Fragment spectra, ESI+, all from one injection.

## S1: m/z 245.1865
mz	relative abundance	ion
84.044	0.03
84.080	0.11	C5H10N+
85.028	0.16	C4H5O2+
86.096	1.00	C5H12N+
87.099	0.05
110.070	0.04
120.081	0.05	C8H10N+
129.102	0.05	C6H13N2O+
130.066	0.04
130.085	0.03
132.079	0.02
132.101	0.06	C6H14NO2+
170.060	0.06
Assignment: Tentatively Leucylleucine, CC(C)CC(N)C(=O)NC(CC(C)C)C(=O)O or a related isomer (C12H24N2O3, [M+H]+). Class: Carboxylic acids and derivatives. RT = 3.5 min.
Ranked candidates for C12H24N2O3 [M+H]+: Leucylleucine, CC(C)CC(N)C(=O)NC(CC(C)C)C(=O)O (0.11); Isoleucylisoleucine, CCC(C)C(N)C(=O)NC(C(=O)O)C(C)CC (0.06); H-Leu-Ile-OH, CCC(C)C(NC(=O)C(N)CC(C)C)C(=O)O (0.06); H-Ile-Leu-OH, CCC(C)C(N)C(=O)NC(CC(C)C)C(=O)O (0.03); something else (0.74)

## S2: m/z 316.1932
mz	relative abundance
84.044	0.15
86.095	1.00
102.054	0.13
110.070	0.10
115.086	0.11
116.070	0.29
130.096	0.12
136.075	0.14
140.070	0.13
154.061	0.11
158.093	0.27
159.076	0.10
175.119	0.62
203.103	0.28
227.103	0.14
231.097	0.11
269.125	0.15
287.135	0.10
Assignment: Formula candidates: C19H26NO3+, score 0.24. By mass alone: 140.070 C7H10NO2+, 116.070 C5H10NO2+, 115.086 C5H11N2O+, 102.054 C4H8NO2+, 86.095 C5H12N+, 84.044 C4H6NO+. Possible markers: 86.095 (leucine or isoleucine immonium). RT = 3.3 min

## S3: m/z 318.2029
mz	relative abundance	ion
84.080	0.05	C5H10N+
86.096	0.79	C5H12N+
87.055	0.05	C3H7N2O+
87.099	0.04
110.071	0.10	C5H8N3+
114.091	0.15	C6H12NO+
120.081	0.06	C8H10N+
128.107	0.08	C7H14NO+
129.102	0.08	C6H13N2O+
136.076	0.04
143.117	0.09	C7H15N2O+
159.113	1.00	C7H15N2O2+
160.116	0.08
173.129	0.83	C8H17N2O2+
174.132	0.04
187.109	0.05
188.072	0.05
199.181	0.05	C11H23N2O+
Assignment: Tentatively Ser-Val-Leu, CC(C)CC(NC(=O)C(NC(=O)C(N)CO)C(C)C)C(=O)O or a related isomer (C14H27N3O5, [M+H]+). Class: Carboxylic acids and derivatives. RT = 3.6 min.
Ranked candidates for C14H27N3O5 [M+H]+: Ser-Val-Ile, CCC(C)C(NC(=O)C(NC(=O)C(N)CO)C(C)C)C(=O)O (0.20); Ser-Val-Leu, CC(C)CC(NC(=O)C(NC(=O)C(N)CO)C(C)C)C(=O)O (0.15); Ser-Leu-Val, CC(C)CC(NC(=O)C(N)CO)C(=O)NC(C(=O)O)C(C)C (0.07); something else (0.58)

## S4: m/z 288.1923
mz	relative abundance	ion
84.044	0.09	C4H6NO+
84.080	0.23	C5H10N+
86.096	0.73	C5H12N+
110.071	0.17	C5H8N3+
116.070	0.08	C5H10NO2+
118.065	0.17	C8H8N+
118.085	0.10	C5H12NO2+
120.081	0.09	C8H10N+
129.102	1.00	C6H13N2O+
132.066	0.08
143.118	0.17	C7H15N2O+
144.081	0.23	C10H10N+
146.060	0.63	C9H8NO+
159.113	0.20	C7H15N2O2+
170.059	0.10
175.117	0.08
188.071	0.33
197.131	0.07
Assignment: Ion formula probably C13H26N3O4+. RT = 3.6 min.
Ranked candidates for C13H25N3O4 [M+H]+: Gly-Val-Ile, CCC(C)C(NC(=O)C(NC(=O)CN)C(C)C)C(=O)O (0.20); Gly-Val-Leu, CC(C)CC(NC(=O)C(NC(=O)CN)C(C)C)C(=O)O (0.06); Gly-Ile-Val, CCC(C)C(NC(=O)CN)C(=O)NC(C(=O)O)C(C)C (0.05); something else (0.69)

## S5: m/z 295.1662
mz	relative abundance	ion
84.042	0.12
84.079	0.24
86.096	0.86	C5H12N+
88.038	0.11
91.053	0.10
110.071	0.37
115.087	0.13	C5H11N2O+
120.080	1.00	C8H10N+
121.084	0.10
129.101	0.51	C6H13N2O+
130.085	0.16
136.076	0.37	C8H10NO+
137.046	0.12	C7H7NO2+•
156.076	0.17
164.093	0.10	C9H12N2O+•
165.056	0.23
166.088	0.11
175.119	0.14
Assignment: Likely H-Leu-Tyr-OH, CC(C)CC(N)C(=O)NC(Cc1ccc(O)cc1)C(=O)O or a close isomer (C15H22N2O4, [M+H]+). Class: Carboxylic acids and derivatives. RT = 3.3 min.
Ranked candidates for C15H22N2O4 [M+H]+: H-Leu-Tyr-OH, CC(C)CC(N)C(=O)NC(Cc1ccc(O)cc1)C(=O)O (0.12); 2-(6-aminohexanoylamino)-3-(4-hydroxyphenyl)propanoic acid, NCCCCCC(=O)NC(Cc1ccc(O)cc1)C(=O)O (0.05); something else (0.83)

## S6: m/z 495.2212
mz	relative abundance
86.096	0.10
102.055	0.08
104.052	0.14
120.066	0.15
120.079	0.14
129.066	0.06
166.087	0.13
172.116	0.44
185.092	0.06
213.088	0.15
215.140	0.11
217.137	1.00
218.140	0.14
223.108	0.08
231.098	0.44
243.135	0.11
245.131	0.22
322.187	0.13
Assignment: Ion formula C21H31N6O8+; adduct and structure open. This scan alone may not settle the call. RT = 3.5 min

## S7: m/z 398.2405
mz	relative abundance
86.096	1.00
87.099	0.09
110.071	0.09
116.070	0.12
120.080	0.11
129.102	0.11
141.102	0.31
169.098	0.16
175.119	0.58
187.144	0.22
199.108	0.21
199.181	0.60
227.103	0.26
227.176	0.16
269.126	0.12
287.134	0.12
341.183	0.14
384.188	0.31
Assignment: Formula candidates: C18H32N5O5+, score 0.11. By mass alone: 141.102 C7H13N2O+, 129.102 C6H13N2O+, 120.080 C8H10N+, 116.070 C5H10NO2+, 86.096 C5H12N+. Possible markers: 86.096 (leucine or isoleucine immonium). RT = 3.6 min

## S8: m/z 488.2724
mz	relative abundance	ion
86.096	0.62	C5H12N+
120.080	1.00	C8H10N+
129.102	0.18	C6H13N2O+
130.050	0.30	C5H8NO3+
147.077	0.86	C5H11N2O3+
171.113	0.21	C8H15N2O2+
173.130	0.26
177.102	0.17	C10H13N2O+
186.087	0.26	C7H12N3O3+
187.108	0.58	C8H15N2O3+
201.124	0.43	C9H17N2O3+
215.139	0.64	C10H19N2O3+
217.120	0.22	C12H15N3O+•
229.120	0.22	C13H15N3O+•
243.134	0.65	C11H19N2O4+
246.145	0.38	C10H20N3O4+
255.146	0.28
343.209	0.30
Assignment: Ion C21H38N5O8+, likely [M+H]+ of C21H37N5O8; structure open. This scan alone may not settle the call. RT = 3.4 min

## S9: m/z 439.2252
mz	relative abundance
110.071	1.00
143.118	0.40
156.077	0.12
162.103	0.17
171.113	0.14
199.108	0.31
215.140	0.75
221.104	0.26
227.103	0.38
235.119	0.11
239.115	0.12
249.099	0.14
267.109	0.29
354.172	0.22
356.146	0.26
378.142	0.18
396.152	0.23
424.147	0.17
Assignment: By mass alone: 143.118 C7H15N2O+, 110.071 C5H8N3+. Possible markers: 110.071 (histidine immonium). RT = 3.4 min

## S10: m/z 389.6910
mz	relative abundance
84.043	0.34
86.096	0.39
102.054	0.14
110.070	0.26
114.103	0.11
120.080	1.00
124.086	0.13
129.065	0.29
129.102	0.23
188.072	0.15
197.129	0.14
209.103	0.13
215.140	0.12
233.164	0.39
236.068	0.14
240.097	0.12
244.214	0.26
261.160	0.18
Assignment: By mass alone: 129.102 C6H13N2O+, 129.065 C5H9N2O2+, 124.086 C6H10N3+, 120.080 C8H10N+, 110.070 C5H8N3+, 102.054 C4H8NO2+, 86.096 C5H12N+, 84.043 C4H6NO+. Possible markers: 120.080 (phenylalanine immonium), 110.070 (histidine immonium), 86.096 (leucine or isoleucine immonium). RT = 3.6 min

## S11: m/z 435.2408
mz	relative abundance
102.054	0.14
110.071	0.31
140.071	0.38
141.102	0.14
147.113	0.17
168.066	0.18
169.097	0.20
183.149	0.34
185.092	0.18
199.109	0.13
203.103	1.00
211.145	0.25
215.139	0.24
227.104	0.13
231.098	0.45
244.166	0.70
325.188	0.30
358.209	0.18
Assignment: Probably not a sample metabolite as such: magnesium adduct ion, MgC15H38N3O8Na+. RT = 3.4 min

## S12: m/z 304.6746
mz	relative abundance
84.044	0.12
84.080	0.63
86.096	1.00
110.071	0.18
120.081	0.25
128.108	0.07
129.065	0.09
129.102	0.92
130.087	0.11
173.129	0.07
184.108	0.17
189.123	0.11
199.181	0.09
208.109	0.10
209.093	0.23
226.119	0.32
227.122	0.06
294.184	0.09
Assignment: By mass alone: 86.096 C5H12N+, 84.080 C5H10N+, 84.044 C4H6NO+. Possible markers: 86.096 (leucine or isoleucine immonium), 84.080 (lysine or pipecolate immonium). RT = 3.4 min

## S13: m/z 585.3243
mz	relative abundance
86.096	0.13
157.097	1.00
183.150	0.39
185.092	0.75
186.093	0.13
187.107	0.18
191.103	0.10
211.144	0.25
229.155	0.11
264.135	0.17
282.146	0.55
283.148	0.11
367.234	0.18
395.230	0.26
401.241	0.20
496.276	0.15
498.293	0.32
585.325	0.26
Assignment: By mass alone: 86.096 C5H12N+. RT = 3.6 min

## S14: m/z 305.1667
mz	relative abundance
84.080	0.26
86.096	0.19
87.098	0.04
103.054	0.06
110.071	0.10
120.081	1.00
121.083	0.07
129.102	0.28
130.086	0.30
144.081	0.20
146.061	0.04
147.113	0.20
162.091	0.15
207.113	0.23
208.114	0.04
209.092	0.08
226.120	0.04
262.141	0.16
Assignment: By mass alone: 144.081 C10H10N+, 120.081 C8H10N+, 103.054 C8H7+, 86.096 C5H12N+, 84.080 C5H10N+. Possible markers: 120.081 (phenylalanine immonium), 86.096 (leucine or isoleucine immonium), 84.080 (lysine or pipecolate immonium). RT = 3.5 min

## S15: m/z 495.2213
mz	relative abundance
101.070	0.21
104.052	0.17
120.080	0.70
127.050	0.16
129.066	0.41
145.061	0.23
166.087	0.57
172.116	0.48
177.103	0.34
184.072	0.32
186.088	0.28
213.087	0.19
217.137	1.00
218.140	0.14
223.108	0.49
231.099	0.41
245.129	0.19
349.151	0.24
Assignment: By mass alone: 166.087 C9H12NO2+, 129.066 C5H9N2O2+, 127.050 C5H7N2O2+, 120.080 C8H10N+, 101.070 C4H9N2O+. Possible markers: 120.080 (phenylalanine immonium). RT = 3.5 min

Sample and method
Sample origin: Kyphosus hawaiiensis
Mass spectrometer: maXis
Preparation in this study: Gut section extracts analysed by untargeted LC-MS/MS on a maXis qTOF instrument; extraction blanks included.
Material: gut (foregut or midgut)
Treatment: wild diet
Setting: wild-caught
Title: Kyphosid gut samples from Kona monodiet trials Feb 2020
Tags: fish, seaweed, digestion, metabolomics
